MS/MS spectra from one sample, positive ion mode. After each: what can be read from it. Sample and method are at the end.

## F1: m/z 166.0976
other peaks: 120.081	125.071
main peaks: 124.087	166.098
Ion C8H12N3O+, likely [M+H]+ of C8H11N3O; structure open. RT 1.3 min. CE 30.
Peaks:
124.087 C6H10N3+ loss of C2H2O
125.071 C6H9N2O+ loss of C2H3N
166.098 precursor

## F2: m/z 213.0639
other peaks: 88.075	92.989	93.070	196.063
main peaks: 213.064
The ion is C10H10N2NaO2+. This ion alone may not settle the call. RT 1.4 min. CE 30.

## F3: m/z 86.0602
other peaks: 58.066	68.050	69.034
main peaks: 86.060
[M+H]+ of C4H7NO; a weak lead is 2-Pyrrolidinone, OC1=NCCC1 or something close to it. RT 1.4 min. CE 30.
Peaks:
58.066 C3H8N+ loss of CO
68.050 C4H6N+ loss of H2O
69.034 C4H5O+ loss of NH3
86.060 precursor
Possible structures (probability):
2-Pyrrolidinone, OC1=NCCC1 as [M+H]+: 33%
gamma-Aminobutyric acid, NCCCC(=O)O as [M+H-H2O]+: 5%
none of these: 62%

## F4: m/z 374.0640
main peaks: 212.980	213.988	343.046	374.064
[M+K]+ of C16H17NO7; a weak lead is COn1cc(CC2(O)C(=O)OC3C(O)COC32O)c2ccccc21 or something close to it. This ion alone may not settle the call. RT 1.3 min. CE 30.
Peaks:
212.980 C6H6KO6+ loss of C10H11NO
343.046 C15H14KNO6+•
374.064 precursor

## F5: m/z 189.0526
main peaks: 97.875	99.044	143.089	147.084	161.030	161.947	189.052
The ion is C6H14KO4+. This ion alone may not settle the call. RT 1.5 min. CE 30.

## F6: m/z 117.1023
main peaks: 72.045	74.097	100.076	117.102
[M+H]+ of C5H12N2O, probably 1,1-diethylurea, CCN(CC)C(N)=O. RT 1.3 min. CE 30.
Peaks:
72.045 C3H6NO+ loss of C2H7N
74.097 C4H12N+ loss of HNCO
100.076 C5H10NO+ loss of NH3
117.102 precursor
Possible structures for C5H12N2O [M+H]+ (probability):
1,1-diethylurea, CCN(CC)C(N)=O: 75%
none of these: 25%

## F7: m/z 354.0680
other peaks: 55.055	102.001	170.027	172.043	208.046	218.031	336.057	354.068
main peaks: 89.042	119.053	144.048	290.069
Precursor loses H2O to 336.057. Fragments with one fitting formula: 55.055 C4H7+. Formula candidates: C12H20NO7S2+ 0.17. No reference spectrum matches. RT 1.4 min. CE 30.

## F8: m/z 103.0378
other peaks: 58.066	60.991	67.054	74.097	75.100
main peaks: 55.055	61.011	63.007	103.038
Precursor loses C3H6 to 60.991. Fragments with one fitting formula: 55.055 C4H7+. No formula scored well. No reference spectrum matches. RT 1.3 min. CE 30.

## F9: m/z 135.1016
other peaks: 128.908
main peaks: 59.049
Ion C6H15O3+, likely [M+H]+ of C6H14O3; structure open. RT 1.3 min. CE 30.
Peaks:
59.049 C3H7O+ loss of C3H8O2
Possible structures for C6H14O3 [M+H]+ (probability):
1,2,6-Hexanetriol, OCCCCC(O)CO: 34%
Diglyme, COCCOCCOC: 9%
poly(propylene glycol) macromolecule, CC(O)COC(C)CO: 5%
none of these: 52%

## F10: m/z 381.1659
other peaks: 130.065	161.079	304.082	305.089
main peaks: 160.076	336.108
Ion C18H25N2O7+, likely [M+H]+ of C18H24N2O7; structure open. RT 1.3 min. CE 30.
Peaks:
130.065 C9H8N+
160.076 C10H10NO+
304.082 C15H14NO6+ loss of C3H11NO
336.108 C16H18NO7+ loss of C2H7N

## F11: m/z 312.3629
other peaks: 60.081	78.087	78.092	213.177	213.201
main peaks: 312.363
Tentative composition C21H46N+. This scan alone may not settle the call. RT 1.5 min. CE 30.

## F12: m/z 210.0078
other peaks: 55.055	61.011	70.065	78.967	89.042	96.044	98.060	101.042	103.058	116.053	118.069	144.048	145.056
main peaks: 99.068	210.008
Fragments with one fitting formula: 70.065 C4H8N+, 55.055 C4H7+. No formula scored well. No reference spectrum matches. RT 1.4 min. CE 30.

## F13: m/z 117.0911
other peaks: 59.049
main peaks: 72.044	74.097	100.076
The ion is C6H13O2+. This scan alone may not settle the call. Some main peaks are unassigned, so the spectrum may be mixed. The spectrum may be mixed. RT 1.3 min. CE 30.

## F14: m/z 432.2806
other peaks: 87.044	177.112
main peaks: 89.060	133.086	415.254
[M+NH4]+ of C18H38O10, probably Nonaethylene glycol, OCCOCCOCCOCCOCCOCCOCCOCCOCCO. RT 1.4 min. CE 30.
Peaks:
87.044 C4H7O2+
89.060 C4H9O2+ (*CCOCCO)
133.086 C6H13O3+ (*CCOCCOCCO)
177.112 C8H17O4+ (*CCOCCOCCOCCO)
415.254 C18H39O10+ loss of NH3
Possible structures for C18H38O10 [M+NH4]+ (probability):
Nonaethylene glycol, OCCOCCOCCOCCOCCOCCOCCOCCOCCO: 88%
none of these: 12%

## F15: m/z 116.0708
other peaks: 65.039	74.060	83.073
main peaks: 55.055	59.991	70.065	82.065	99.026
The ion is C5H10NO2+. The spectrum may be mixed. RT 1.5 min. CE 30.

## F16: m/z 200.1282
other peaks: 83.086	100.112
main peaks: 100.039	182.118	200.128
[M+H]+ of C10H17NO3, probably 4-(cyclohexylamino)-4-oxobutanoic acid, O=C(O)CCC(=O)NC1CCCCC1. RT 1.3 min. CE 30.
Peaks:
83.086 C6H11+ (*C1CCCCC1)
100.039 C4H6NO2+ loss of C6H12O
100.112 C6H14N+ (*NC1CCCCC1)
182.118 C10H16NO2+ loss of H2O
200.128 precursor
Possible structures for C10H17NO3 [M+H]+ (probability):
4-(cyclohexylamino)-4-oxobutanoic acid, O=C(O)CCC(=O)NC1CCCCC1: 72%
none of these: 28%

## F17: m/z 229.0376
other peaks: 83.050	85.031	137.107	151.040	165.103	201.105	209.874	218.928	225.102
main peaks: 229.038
The ion is C10H10KN2O2+. This ion alone may not settle the call. RT 1.4 min. CE 30.

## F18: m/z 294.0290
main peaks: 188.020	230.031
Tentative composition C10H16NO3S3+. RT 1.4 min. CE 30.
Peaks:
188.020 C7H10NOS2+ loss of C3H6O2S
230.031 C9H12NO2S2+ loss of CH4OS

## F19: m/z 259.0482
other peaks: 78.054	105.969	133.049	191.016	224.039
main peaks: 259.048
The ion is C11H12KN2O3+. This ion alone may not settle the call. RT 1.4 min. CE 30.

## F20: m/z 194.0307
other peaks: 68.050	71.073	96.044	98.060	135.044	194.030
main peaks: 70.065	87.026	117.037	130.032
Tentative composition C6H12NO2S2+. The spectrum may be mixed. RT 1.5 min. CE 30.
Peaks:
68.050 C4H6N+ loss of C2H6O2S2
70.065 C4H8N+ loss of C2H4O2S2
87.026 C4H7S+ loss of C2H5NO2S
96.044 C5H6NO+ loss of CH6OS2
98.060 C5H8NO+ loss of CH4OS2
117.037 C5H9OS+ loss of CH3NOS
130.032 C5H8NOS+ loss of CH4OS
194.030 precursor
Possible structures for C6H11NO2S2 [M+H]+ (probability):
C[S+]([O-])C=CCCNC(=O)S (in silico): 14%
none of these: 86%

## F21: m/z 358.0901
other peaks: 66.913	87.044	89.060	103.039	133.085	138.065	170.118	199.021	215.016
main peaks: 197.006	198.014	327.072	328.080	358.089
[M+Na]+ of C16H17NO7; a weak lead is COn1cc(CC2(O)C(=O)OC3C(O)COC32O)c2ccccc21 or something close to it. This ion alone may not settle the call. RT 1.4 min. CE 30.
Peaks:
87.044 C4H7O2+
89.060 C4H9O2+
103.039 C4H7O3+
133.085 C6H13O3+
197.006 C6H6NaO6+ loss of C10H11NO
199.021 C6H8NaO6+ loss of C10H9NO
215.016 C6H8NaO7+ loss of C10H9N
327.072 C15H14NNaO6+•
328.080 C15H15NNaO6+ loss of CH2O
358.089 precursor

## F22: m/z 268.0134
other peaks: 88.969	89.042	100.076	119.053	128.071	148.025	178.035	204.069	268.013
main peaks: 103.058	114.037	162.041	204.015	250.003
Ion C8H14NO3S3+, likely [M+H]+ of C8H13NO3S3; structure open. RT 1.4 min. CE 30.
Peaks:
88.969 C2HO2S+ loss of C6H13NOS2
89.042 C4H9S+ loss of C4H5NO3S2
100.076 C5H10NO+ loss of C3H4O2S3
103.058 C5H11S+ loss of C3H3NO3S2
114.037 C5H8NS+ loss of C3H6O3S2
119.053 C5H11OS+ loss of C3H3NO2S2
128.071 C6H10NO2+ loss of C2H4OS3
148.025 C5H10NS2+ loss of C3H4O3S
162.041 C6H12NS2+ loss of C2H2O3S
178.035 C6H12NOS2+ loss of C2H2O2S
204.015 C7H10NO2S2+ loss of CH4OS
204.069 C8H14NO3S+ loss of S2
250.003 C8H12NO2S3+ loss of H2O
268.013 precursor

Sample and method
Sample origin: Arabidopsis thaliana
Acquired on: Thermo Q Exactive HF hybrid Orbitrap
Material: plant tissue
Method: HILIC amide, positive mode
Project: Arabidopsis Nit1 knockout metabolomics
